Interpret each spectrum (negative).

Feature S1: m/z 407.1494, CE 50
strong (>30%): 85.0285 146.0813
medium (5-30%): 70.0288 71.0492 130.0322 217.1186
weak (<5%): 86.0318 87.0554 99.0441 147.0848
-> Ranked ion formulas (unconfirmed): C16H27N2O8S- 0.22. By mass alone: 146.0813 C6H12NO3-, 70.0288 C3H4NO-.

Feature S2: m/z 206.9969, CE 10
strong (>30%): 206.9967 [precursor]
weak (<5%): 79.9570 80.9648 [HO3S-] 127.0397 [C6H7O3- (SO3 lost)] 145.9305 161.0453 163.8468 179.0018 [C5H7O5S- (CO lost)] 179.9359
-> Tentatively 4.5-Dimethyl-3-hydroxy-2,5-dihydrofuran-2-one sulfate, CC1=C(OS(=O)(=O)O)C(=O)OC1C (C6H8O6S, [M-H]-).
Ranked candidates for C6H8O6S [M-H]-: 4.5-Dimethyl-3-hydroxy-2,5-dihydrofuran-2-one sulfate, CC1=C(OS(=O)(=O)O)C(=O)OC1C: 51%; furaneol sulfate, CC1=C(OS(=O)(=O)O)C(=O)C(C)O1: 11%; not listed: 38%

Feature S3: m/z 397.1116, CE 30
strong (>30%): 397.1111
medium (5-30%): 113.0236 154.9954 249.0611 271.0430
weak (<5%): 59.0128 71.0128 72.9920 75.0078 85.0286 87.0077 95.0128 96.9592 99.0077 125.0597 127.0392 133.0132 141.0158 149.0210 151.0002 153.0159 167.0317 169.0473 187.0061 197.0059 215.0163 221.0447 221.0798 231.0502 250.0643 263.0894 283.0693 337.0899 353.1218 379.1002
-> Ranked ion formulas (unconfirmed): C14H25N2O7S2- 0.09. Neutral losses: CO2 to 353.1218, C2H4O2 to 337.0899, C6H8O6 to 221.0798. By mass alone: 87.0077 C3H3O3-, 75.0078 C2H3O3-, 72.9920 C2HO3-, 71.0128 C3H3O2-, 59.0128 C2H3O2-.

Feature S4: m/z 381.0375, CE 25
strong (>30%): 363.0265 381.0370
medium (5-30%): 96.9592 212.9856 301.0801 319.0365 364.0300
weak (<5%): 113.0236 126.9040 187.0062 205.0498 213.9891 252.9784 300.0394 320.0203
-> Ranked ion formulas (unconfirmed): C10H13N4O10S- 0.09. Neutral losses: H2O to 363.0265, SO3 to 301.0801.

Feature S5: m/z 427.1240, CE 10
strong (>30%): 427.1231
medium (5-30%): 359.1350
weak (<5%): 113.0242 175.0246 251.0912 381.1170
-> Ranked ion formulas (unconfirmed): C19H23O11- 0.61; C23H23O6S- 0.10. Under C19H23O11-: main product ions: 381.1170 C18H21O9-, 251.0912 C13H15O5-, 175.0246 C6H7O6-, 113.0242 C5H5O3-. Neutral losses: CH2O2 to 381.1170.

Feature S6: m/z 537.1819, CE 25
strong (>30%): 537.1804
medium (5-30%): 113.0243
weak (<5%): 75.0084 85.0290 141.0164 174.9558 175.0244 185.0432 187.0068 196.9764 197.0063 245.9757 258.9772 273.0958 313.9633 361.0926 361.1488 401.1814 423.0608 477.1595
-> Neutral losses: C2H4O2 to 477.1595, C6H8O6 to 361.1488. By mass alone: 113.0243 C5H5O3-, 75.0084 C2H3O3-. Often a marker: 113.0243 (hexuronic acid or hexose fragment); isomers are possible.

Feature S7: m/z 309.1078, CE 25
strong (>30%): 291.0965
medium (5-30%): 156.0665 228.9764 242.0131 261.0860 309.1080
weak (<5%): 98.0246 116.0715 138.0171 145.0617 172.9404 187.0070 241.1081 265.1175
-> Ranked ion formulas (unconfirmed): C14H17N2O6- 0.44; C15H15F2N2O3- 0.17. Neutral losses: H2O to 291.0965.

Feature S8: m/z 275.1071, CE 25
strong (>30%): 233.0962 [C9H17N2O3S- (C2H2O lost)] 275.1068 [precursor]
medium (5-30%): 187.1083 [C8H15N2O3- (C3H4OS lost)] 197.0926 [C9H13N2O3- (C2H6OS lost)] 199.1083 [C9H15N2O3- (C2H4OS lost)] 241.1190 [C11H17N2O4- (H2S lost)]
weak (<5%): 79.9566 104.0169 121.0289 [C7H5O2-] 126.0554 [C6H8NO2-] 145.0799 [C6H13N2S-] 145.0977 [C6H13N2O2-] 155.0820 [C7H11N2O2-] 179.1184 [C10H15N2O- (CH4O3S lost)] 187.0909 [C8H15N2OS- (C3H4O3 lost)] 206.9964 215.0853 [C9H15N2O2S- (C2H4O2 lost)] 231.1168 [C10H19N2O2S- (CO2 lost)] 232.0643 [C9H14NO4S- (C2H5N lost)] 234.0998 242.1227 257.0964
-> Best ion formula, uncertain: C11H19N2O4S-.

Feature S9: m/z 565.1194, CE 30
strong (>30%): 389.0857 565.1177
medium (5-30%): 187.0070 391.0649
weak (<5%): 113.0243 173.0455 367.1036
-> Ranked ion formulas (unconfirmed): C29H25O10S- 0.25. Neutral losses: C6H8O6 to 389.0857.

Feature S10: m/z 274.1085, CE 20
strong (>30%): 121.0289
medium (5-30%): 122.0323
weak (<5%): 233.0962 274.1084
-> Ranked ion formulas (unconfirmed): C15H16NO4- 0.87. The first would be C15H17NO4 as [M-H]-.

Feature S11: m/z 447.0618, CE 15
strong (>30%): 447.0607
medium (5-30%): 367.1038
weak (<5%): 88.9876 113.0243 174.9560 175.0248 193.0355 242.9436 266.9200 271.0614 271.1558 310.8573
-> Neutral losses: SO3 to 367.1038. By mass alone: 113.0243 C5H5O3-. Often a marker: 113.0243 (hexuronic acid or hexose fragment); isomers are possible.

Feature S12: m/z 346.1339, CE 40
strong (>30%): 58.9959 [C2H3S-] 115.0221 [C5H7OS-] 217.0904 [C10H17O3S-]
medium (5-30%): 71.0136 [C3H3O2-] 73.0292 [C3H5O2-] 75.0085 [C2H3O3-] 79.9571 85.0293 [C4H5O2-] 97.0656 [C6H9O-] 109.0658 [C7H9O-] 113.0244 [C5H5O3-] 124.0071 [C2H6NO3S-] 143.0534 [C7H11OS-] 179.0714 [C10H11O3-] 183.1027 [C10H15O3-] 188.9903 216.9853
weak (<5%): 71.0499 72.9929 [C2HO3-] 74.0244 80.9650 84.0452 144.0451 199.0797 256.0325
-> Ion C15H24NO6S-, likely [M-H]- of C15H25NO6S; structure open.

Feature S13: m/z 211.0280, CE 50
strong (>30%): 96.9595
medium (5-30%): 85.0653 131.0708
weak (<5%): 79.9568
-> Reads as inorganic or metal-containing ion.

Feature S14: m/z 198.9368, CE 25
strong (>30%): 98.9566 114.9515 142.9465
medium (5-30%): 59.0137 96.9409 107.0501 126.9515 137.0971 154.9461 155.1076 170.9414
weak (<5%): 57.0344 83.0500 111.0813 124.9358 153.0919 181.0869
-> Reads as inorganic or metal-containing ion.

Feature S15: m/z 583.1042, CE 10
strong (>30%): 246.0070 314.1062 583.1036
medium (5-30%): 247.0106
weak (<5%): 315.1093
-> Ranked ion formulas (unconfirmed): C27H23N2O11S- 0.16.

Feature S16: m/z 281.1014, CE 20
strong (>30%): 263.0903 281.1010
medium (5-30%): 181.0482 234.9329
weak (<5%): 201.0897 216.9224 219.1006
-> Neutral losses: H2O to 263.0903.

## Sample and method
Study organism: Homo sapiens
Project: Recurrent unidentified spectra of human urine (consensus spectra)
